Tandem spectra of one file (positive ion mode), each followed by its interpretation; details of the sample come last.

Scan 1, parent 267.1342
103.057:14 107.049:11[C7H7O+ loss of C6H12N2O3] 114.038:8 118.063:9 120.081:100[C8H10N+ loss of C5H9NO4] 131.051:11[C9H7O+ loss of C4H12N2O3] 137.060:8[C8H9O2+ loss of C5H10N2O2] 144.080:14[C10H10N+ loss of C3H9NO4] 146.063:19 147.066:12[C6H11O4+ loss of C7H8N2] 158.097:9[C11H12N+ loss of C2H7NO4] 170.062:13[C11H8NO+ loss of C2H11NO3] 188.070:40[C11H10NO2+ loss of C2H9NO2] 211.144:16[C11H19N2O2+ loss of C2O2]
Assignment: Ion formula probably C13H19N2O4+. A better scan would help confirm this. Observed at 51 s.

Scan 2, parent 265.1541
103.055:27[C8H7+ loss of C6H14N2O3] 112.112:3 113.117:3 118.066:3 120.081:100[C8H10N+ loss of C6H11NO3] 121.084:10 143.083:3 161.013:2 165.910:2 174.130:2 177.102:3 203.054:2 204.097:2 263.035:4
Assignment: [M+H]+ of C14H20N2O3; a weak lead is Phenylalanylvaline, CC(C)C(NC(=O)C(N)Cc1ccccc1)C(=O)O or something close to it. Observed at 79 s.
Possible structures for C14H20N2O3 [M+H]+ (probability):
0.64 Phenylalanylvaline, CC(C)C(NC(=O)C(N)Cc1ccccc1)C(=O)O
0.36 other

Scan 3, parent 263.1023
130.066:82[C9H8N+ loss of C4H7NO4] 131.067:17 132.045:100[C8H6NO+ loss of C5H9NO3] 144.082:27[C10H10N+ loss of C3H5NO4] 146.061:28[C9H8NO+ loss of C4H7NO3] 156.044:18[C10H6NO+ loss of C3H9NO3] 157.077:41[C10H9N2+ loss of C3H6O4] 158.061:57[C10H8NO+ loss of C3H7NO3] 170.060:12[C11H8NO+ loss of C2H7NO3] 172.076:16[C11H10NO+ loss of C2H5NO3] 173.069:12 200.070:12[C12H10NO2+ loss of CH5NO2] 201.100:13 203.084:12
Assignment: Ion formula probably C13H15N2O4+. A better scan would help confirm this. Observed at 97 s.
Possible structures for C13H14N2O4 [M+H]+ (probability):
0.21 CC(=O)N1C(C(=O)O)CC2(O)c3ccccc3NC12
0.79 other

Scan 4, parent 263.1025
130.064:100[C9H8N+ loss of C4H7NO4] 132.044:65[C8H6NO+ loss of C5H9NO3] 133.048:12 144.081:26[C10H10N+ loss of C3H5NO4] 146.061:28[C9H8NO+ loss of C4H7NO3] 156.048:15 156.079:17 157.076:25[C10H9N2+ loss of C3H6O4] 158.060:42[C10H8NO+ loss of C3H7NO3] 172.075:11[C11H10NO+ loss of C2H5NO3] 173.072:14[C10H9N2O+ loss of C3H6O3] 173.104:11 174.055:18[C10H8NO2+ loss of C3H7NO2] 200.070:12[C12H10NO2+ loss of CH5NO2]
Assignment: Ion formula probably C13H15N2O4+. A better scan would help confirm this. Observed at 99 s.
Possible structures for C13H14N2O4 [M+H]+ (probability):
0.18 CC(=O)N1C(C(=O)O)CC2(O)c3ccccc3NC12
0.82 other

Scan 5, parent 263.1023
120.082:21[C8H10N+ loss of C5H5NO4] 130.065:100[C9H8N+ loss of C4H7NO4] 132.045:78[C8H6NO+ loss of C5H9NO3] 144.080:38[C10H10N+ loss of C3H5NO4] 146.061:20[C9H8NO+ loss of C4H7NO3] 156.044:17[C10H6NO+ loss of C3H9NO3] 156.079:21[C11H10N+ loss of C2H5NO4] 157.076:43[C10H9N2+ loss of C3H6O4] 158.061:48[C10H8NO+ loss of C3H7NO3] 173.069:17 174.055:29[C10H8NO2+ loss of C3H7NO2] 184.076:14[C12H10NO+ loss of CH5NO3] 185.070:15[C11H9N2O+ loss of C2H6O3] 219.075:15[C11H11N2O3+ loss of C2H4O]
Assignment: Ion C13H15N2O4+, likely [M+H]+ of C13H14N2O4; structure open. A better scan would help confirm this. Observed at 105 s.
Possible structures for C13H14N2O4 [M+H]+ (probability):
0.24 CC(=O)N1C(C(=O)O)CC2(O)c3ccccc3NC12
0.76 other

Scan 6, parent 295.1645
91.055:17[C7H7+] 91.083:7 106.029:7[C6H4NO+ loss of C9H19NO3] 117.056:7[C5H9O3+ loss of C10H14N2O] 119.050:38[C8H7O+ loss of C7H16N2O3] 120.053:11 124.103:10 134.052:6 136.075:100[C8H10NO+ loss of C7H13NO3] 137.076:19 138.080:7 148.977:7 204.155:8 214.010:7
Assignment: Likely H-Tyr-Leu-OH, CC(C)CC(NC(=O)C(N)Cc1ccc(O)cc1)C(=O)O or a close isomer (C15H22N2O4, [M+H]+). Observed at 106 s.
Possible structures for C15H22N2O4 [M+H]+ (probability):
0.38 H-Tyr-Leu-OH, CC(C)CC(NC(=O)C(N)Cc1ccc(O)cc1)C(=O)O
0.09 H-Tyr-Ile-OH, CCC(C)C(NC(=O)C(N)Cc1ccc(O)cc1)C(=O)O
0.53 other

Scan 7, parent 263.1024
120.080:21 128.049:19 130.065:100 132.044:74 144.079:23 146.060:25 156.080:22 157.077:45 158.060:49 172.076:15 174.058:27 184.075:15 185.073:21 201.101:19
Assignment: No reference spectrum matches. Formula candidates: C13H15N2O4+ 0.84. The first would be C13H14N2O4 as [M+H]+. If C13H15N2O4+: main product ions: 201.101 C12H13N2O+, 184.075 C12H10NO+, 172.076 C11H10NO+, 158.060 C10H8NO+, 157.077 C10H9N2+, 156.080 C11H10N+, 146.060 C9H8NO+, 132.044 C8H6NO+, 130.065 C9H8N+, 128.049 C9H6N+, 120.080 C8H10N+. Observed at 138 s.

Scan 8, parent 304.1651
98.061:10[C5H8NO+] 118.067:16[C8H8N+ loss of C8H14N2O3] 130.065:26[C9H8N+ loss of C7H14N2O3] 131.066:14 132.081:78[C9H10N+ loss of C7H12N2O3] 142.065:26[C10H8N+ loss of C6H14N2O3] 144.081:62[C10H10N+ loss of C6H12N2O3] 146.060:54[C9H8NO+ loss of C7H14N2O2] 159.092:100[C10H11N2+ loss of C6H11NO3] 160.094:14 170.061:24[C11H8NO+ loss of C5H14N2O2] 188.073:99[C11H10NO2+ loss of C5H12N2O] 189.071:10[C15H9+ loss of CH13N3O3] 205.099:12[C11H13N2O2+ loss of C5H9NO]
Assignment: [M+H]+ of C16H21N3O3; a weak lead is Val-trp, CC(C)C(N)C(=O)NC(Cc1c[nH]c2ccccc12)C(=O)O or something close to it. Observed at 146 s.
Possible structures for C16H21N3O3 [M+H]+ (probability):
0.59 Val-trp, CC(C)C(N)C(=O)NC(Cc1c[nH]c2ccccc12)C(=O)O
0.07 2-(2-aminopentanoylamino)-3-(1H-indol-3-yl)propanoic acid, CCCC(N)C(=O)NC(Cc1c[nH]c2ccccc12)C(=O)O
0.04 tryptophylvaline, CC(C)C(NC(=O)C(N)Cc1c[nH]c2ccccc12)C(=O)O
0.30 other

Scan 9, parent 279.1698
93.070:2 103.055:18[C8H7+ loss of C7H16N2O3] 120.081:100[C8H10N+ loss of C7H13NO3] 121.085:12 136.076:4
Assignment: [M+H]+ of C15H22N2O3; a weak lead is 2-[[(2S)-2-amino-3-phenylpropanoyl]amino]hexanoic acid, CCCCC(NC(=O)C(N)Cc1ccccc1)C(=O)O or something close to it. Observed at 159 s.

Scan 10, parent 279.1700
86.098:78[C5H12N+ loss of C10H11NO3] 103.058:13 119.055:7 120.081:100[C8H10N+ loss of C7H13NO3] 121.084:24 130.065:14[C9H8N+ loss of C6H15NO3] 131.047:11[C9H7O+ loss of C6H16N2O2] 138.126:7[C9H16N+ loss of C6H7NO3] 163.122:8[C10H15N2+ loss of C5H8O3] 166.085:10[C9H12NO2+ loss of C6H11NO] 167.086:8[C13H11+ loss of C2H12N2O3] 169.083:7 206.071:7 235.101:6
Assignment: [M+H]+ of C15H22N2O3; a weak lead is H-Ile-Phe, CCC(C)C(N)C(=O)NC(Cc1ccccc1)C(=O)O or something close to it. Class: Carboxylic acids and derivatives. Observed at 165 s.
Possible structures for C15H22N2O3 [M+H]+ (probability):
0.22 H-Leu-Phe-OH, CC(C)CC(N)C(=O)NC(Cc1ccccc1)C(=O)O
0.05 H-Ile-Phe, CCC(C)C(N)C(=O)NC(Cc1ccccc1)C(=O)O
0.73 other

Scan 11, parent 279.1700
86.099:26 91.057:18 103.057:8 107.062:8 120.081:100[C8H10N+ loss of C7H13NO3] 121.085:14 130.063:11 137.047:9 149.070:11[C8H9N2O+ loss of C7H14O2] 162.051:9 166.098:11 167.083:37[C8H11N2O2+ loss of C7H12O] 168.131:8 208.096:8[C11H14NO3+ loss of C4H9N]
Assignment: Ion C15H23N2O3+, likely [M+H]+ of C15H22N2O3; structure open. Class: Carboxylic acids and derivatives. Observed at 167 s.

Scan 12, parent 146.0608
77.035:3 90.906:3 91.060:7 92.901:4 102.034:3 119.047:3 128.050:100[C9H6N+ loss of H2O] 129.053:14 144.040:3 146.061:33[C9H8NO+ precursor]
Assignment: The ion is C9H8NO+. A better scan would help confirm this. Observed at 169 s.

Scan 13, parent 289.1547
96.081:6[C6H10N+ loss of C10H11NO3] 110.070:7 130.065:48[C9H8N+ loss of C7H13NO3] 131.068:4 132.046:20[C8H6NO+ loss of C8H15NO2] 132.081:10[C9H10N+ loss of C7H11NO3] 144.102:5[C7H14NO2+ loss of C9H7NO] 146.060:8[C9H8NO+ loss of C7H13NO2] 158.060:100[C10H8NO+ loss of C6H13NO2] 159.062:10 160.076:22[C10H10NO+ loss of C6H11NO2] 161.080:7 176.072:5[C10H10NO2+ loss of C6H11NO] 243.147:30[C15H19N2O+ loss of CH2O2]
Assignment: Ion C16H21N2O3+, likely [M+H]+ of C16H20N2O3; structure open. Observed at 172 s.

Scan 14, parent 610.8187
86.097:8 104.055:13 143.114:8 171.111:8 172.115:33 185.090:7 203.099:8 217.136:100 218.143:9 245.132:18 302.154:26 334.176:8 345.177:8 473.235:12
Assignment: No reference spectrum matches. No confident formula. Low-mass fragments fit 86.097 C5H12N+. Observed at 175 s.

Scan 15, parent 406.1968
86.098:3 98.098:19[C6H12N+] 105.073:5 120.081:9[C8H10N+] 129.068:3 146.096:100[C10H12N+] 147.100:12 160.063:3 174.127:6[C12H16N+] 210.100:3 219.119:4 245.162:16 253.091:3 307.129:10[C15H19N2O5+ loss of C5H9NO]
Assignment: Ion formula probably C20H28N3O6+. Observed at 187 s.

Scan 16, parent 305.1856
105.070:18[C8H9+] 107.045:5[C2H7N2O3+ loss of C15H18] 120.081:27[C8H10N+ loss of C9H15NO3] 131.053:7 133.065:6[C9H9O+ loss of C8H16N2O2] 146.096:100[C10H12N+ loss of C7H13NO3] 146.145:6 147.098:9 158.059:7[C10H8NO+ loss of C7H17NO2] 188.145:14[C13H18N+ loss of C4H7NO3] 189.140:9[C12H17N2+ loss of C5H8O3] 192.101:70[C11H14NO2+ loss of C6H11NO] 229.069:6 234.150:11[C14H20NO2+ loss of C3H5NO]
Assignment: Ion C17H25N2O3+, likely [M+H]+ of C17H24N2O3; structure open. A better scan would help confirm this. Observed at 210 s.

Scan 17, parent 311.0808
92.051:9[C6H6N+] 108.045:41[C6H6NO+] 127.050:4 141.053:6[C7H9O3+ loss of C5H6N4OS] 154.062:14[C6H8N3O2+ loss of C6H7NO2S] 155.068:7 156.012:25[C6H6NO2S+ loss of C6H9N3O2] 156.077:100[C6H10N3O2+ loss of C6H5NO2S] 157.079:8 173.058:17 218.023:9[C6H8N3O4S+ loss of C6H7N] 230.080:8 245.103:15[C12H13N4O2+ loss of H2O2S] 311.081:15[C12H15N4O4S+ precursor]
Assignment: Likely Sulfadimethoxine, COc1cc(NS(=O)(=O)c2ccc(N)cc2)nc(OC)n1 (C12H14N4O4S, [M+H]+). Class: Benzene and substituted derivatives. Observed at 229 s.
Possible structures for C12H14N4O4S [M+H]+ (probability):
0.79 Sulfadimethoxine, COc1cc(NS(=O)(=O)c2ccc(N)cc2)nc(OC)n1
0.09 sulphamoprine, COc1cc(OC)nc(NS(=O)(=O)c2ccc(N)cc2)n1
0.05 Sulfadoxine, COc1ncnc(NS(=O)(=O)c2ccc(N)cc2)c1OC
0.07 other

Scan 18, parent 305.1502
130.065:100[C9H8N+ loss of C7H13NO4] 132.045:79[C8H6NO+ loss of C8H15NO3] 133.049:22 146.060:22[C9H8NO+ loss of C7H13NO3] 157.077:52[C10H9N2+ loss of C6H12O4] 158.060:92[C10H8NO+ loss of C6H13NO3] 159.090:30[C10H11N2+ loss of C6H10O4] 172.112:43[C12H14N+ loss of C4H7NO4] 173.071:32[C10H9N2O+ loss of C6H12O3] 174.054:25[C10H8NO2+ loss of C6H13NO2] 185.072:23[C11H9N2O+ loss of C5H12O3] 198.128:33[C14H16N+ loss of C2H5NO4] 219.079:29 243.150:22[C15H19N2O+ loss of CH2O3]
Assignment: Ion C16H21N2O4+, likely [M+H]+ of C16H20N2O4; structure open. Observed at 230 s.

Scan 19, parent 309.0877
180.080:8[C13H10N+ loss of C4H3NO4] 190.064:4[C14H8N+ loss of C3H5NO4] 205.077:13[C14H9N2+ loss of C3H4O4] 206.084:22 207.091:23[C14H11N2+ loss of C3H2O4] 217.078:5[C15H9N2+ loss of C2H4O4] 221.070:5[C14H9N2O+ loss of C3H4O3] 232.064:4 234.081:9 235.087:11[C15H11N2O+ loss of C2H2O3] 263.081:100[C16H11N2O2+ loss of CH2O2] 264.087:25 265.089:4 281.092:10[C16H13N2O3+ loss of CO]
Assignment: Likely Flazin, O=C(O)c1cc2c([nH]c3ccccc32)c(-c2ccc(CO)o2)n1 (C17H12N2O4, [M+H]+). Observed at 245 s.
Possible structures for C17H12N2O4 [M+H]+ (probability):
0.80 Flazin, O=C(O)c1cc2c([nH]c3ccccc32)c(-c2ccc(CO)o2)n1
0.20 other

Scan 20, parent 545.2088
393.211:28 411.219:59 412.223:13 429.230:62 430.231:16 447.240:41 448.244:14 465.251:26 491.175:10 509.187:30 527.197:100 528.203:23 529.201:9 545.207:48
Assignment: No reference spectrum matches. No confident formula. Losses from the precursor: H2O to 527.197, 2 H2O to 509.187, 3 H2O to 491.175. Observed at 277 s.

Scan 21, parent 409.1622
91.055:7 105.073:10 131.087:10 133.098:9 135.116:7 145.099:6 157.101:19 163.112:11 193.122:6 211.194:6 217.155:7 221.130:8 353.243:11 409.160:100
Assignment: Ion formula probably C22H26NaO6+. A better scan would help confirm this. Observed at 302 s.

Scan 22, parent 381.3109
151.076:60[C9H11O2+] 163.073:42[C10H11O2+] 165.091:17[C10H13O2+] 187.112:17[C13H15O+ loss of C9H26N2O2] 206.116:16[C12H16NO2+ loss of C10H25NO] 229.196:21 247.207:17[C17H27O+ loss of C5H14N2O2] 257.193:19 275.198:40 292.225:36[C18H30NO2+ loss of C4H11NO] 346.275:100[C22H36NO2+ loss of H2O + NH3] 347.274:34 348.289:18 363.301:51[C22H39N2O2+ loss of H2O]
Assignment: Ion formula probably C22H41N2O3+. Observed at 304 s.

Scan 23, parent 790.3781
105.070:78[C8H9+] 106.074:6 111.044:3 119.049:3 121.065:43[C8H9O+] 129.055:11[C6H9O3+] 147.065:18[C6H11O4+] 267.121:40[C14H19O5+] 268.126:6 281.101:4[C14H17O6+] 387.178:100 388.182:27 389.185:4 409.160:20
Assignment: Ion formula probably C44H56NO12+. Another ion of the same compound would help confirm this. Observed at 316 s.

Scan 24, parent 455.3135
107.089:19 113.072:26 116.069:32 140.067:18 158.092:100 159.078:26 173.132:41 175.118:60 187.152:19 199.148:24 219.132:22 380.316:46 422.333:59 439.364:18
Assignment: Ion formula probably C29H43O4+. A better scan would help confirm this. Much of the strong signal is not assigned to this ion. Observed at 332 s.

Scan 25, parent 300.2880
93.070:8[C7H9+] 94.074:7 96.080:8[C6H10N+] 97.101:7[C7H13+] 107.085:10[C8H11+ loss of C10H27NO2] 109.101:17[C8H13+ loss of C10H25NO2] 131.084:8 252.266:73[C17H34N+ loss of CH4O2] 253.273:16 262.251:11 264.265:57[C18H34N+ loss of 2 H2O] 265.269:18 282.277:100[C18H36NO+ loss of H2O] 283.280:20
Assignment: The ion is C18H38NO2+. A better scan would help confirm this. Observed at 362 s.

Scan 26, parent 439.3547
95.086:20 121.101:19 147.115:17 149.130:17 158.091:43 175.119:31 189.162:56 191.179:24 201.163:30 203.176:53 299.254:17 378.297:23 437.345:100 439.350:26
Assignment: The ion is C30H47O2+. Observed at 362 s.

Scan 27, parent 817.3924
185.001:4 199.020:4 203.015:26[C5H8NaO7+] 241.030:6 359.022:4 359.215:14[C20H32NaO4+] 361.036:100 362.041:12 363.037:4 377.030:5 379.050:9 655.375:2 815.375:12 817.393:58[C41H62NaO15+ precursor]
Assignment: [M+Na]+ of C41H62O15; a weak lead is Betavulgaroside IV, CC1(C)CCC2(C(=O)O)CCC3(C)C(=CCC4C5(C)CCC(OC6OC(C(=O)O)C(O)C(OC(OCC(=O)O)C(O)C(=O)O)C6O)C(C)(C)C5CCC43C)C2C1 or something close to it. Observed at 363 s.
Possible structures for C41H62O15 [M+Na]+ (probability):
0.69 Betavulgaroside IV, CC1(C)CCC2(C(=O)O)CCC3(C)C(=CCC4C5(C)CCC(OC6OC(C(=O)O)C(O)C(OC(OCC(=O)O)C(O)C(=O)O)C6O)C(C)(C)C5CCC43C)C2C1
0.31 other

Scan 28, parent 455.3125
111.081:37[C7H11O+] 123.080:100[C8H11O+] 133.100:15[C10H13+] 147.116:19[C11H15+] 159.116:17[C12H15+] 161.131:16[C12H17+] 173.131:21[C13H17+] 185.131:16[C14H17+] 187.146:21[C14H19+] 191.141:16[C13H19O+] 199.147:21[C15H19+] 282.276:14 391.297:41[C28H39O+ loss of CH2O2 + H2O] 437.300:20[C29H41O3+ loss of H2O]
Assignment: Ion C29H43O4+, likely [M+H]+ of C29H42O4; structure open. Observed at 378 s.

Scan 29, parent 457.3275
133.101:58[C10H13+] 147.116:53[C11H15+] 149.094:81 159.115:100[C12H15+] 161.131:75[C12H17+] 173.130:50 175.146:53[C13H19+] 185.132:44[C14H17+] 187.146:69[C14H19+] 189.161:43 201.162:52[C15H21+] 205.152:47 219.174:45[C15H23O+] 365.282:88[C26H37O+ loss of C3H8O3]
Assignment: Ion C29H45O4+, likely [M+H]+ of C29H44O4; structure open. Observed at 385 s.
Possible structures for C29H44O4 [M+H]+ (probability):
0.14 30-Norhederagenin, C=C1CCC2(C(=O)O)CCC3(C)C(=CCC4C5(C)CCC(O)C(C)(CO)C5CCC43C)C2C1
0.03 CC1=C2C3=CCC4C5(C)CC(O)C(O)C(C)C5CCC4(C)C3(C)CCC2(C(=O)O)CCC1C
0.83 other

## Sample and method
Species: Mus musculus
MS platform: impact
Extract: methanol-water (1:1)
Health: healthy
Material: caecum tissue
Method: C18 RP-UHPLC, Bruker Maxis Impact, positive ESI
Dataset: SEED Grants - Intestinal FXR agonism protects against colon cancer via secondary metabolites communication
Keywords: SEED Grants, Mouse, GNPS, Metabolomics
Accession: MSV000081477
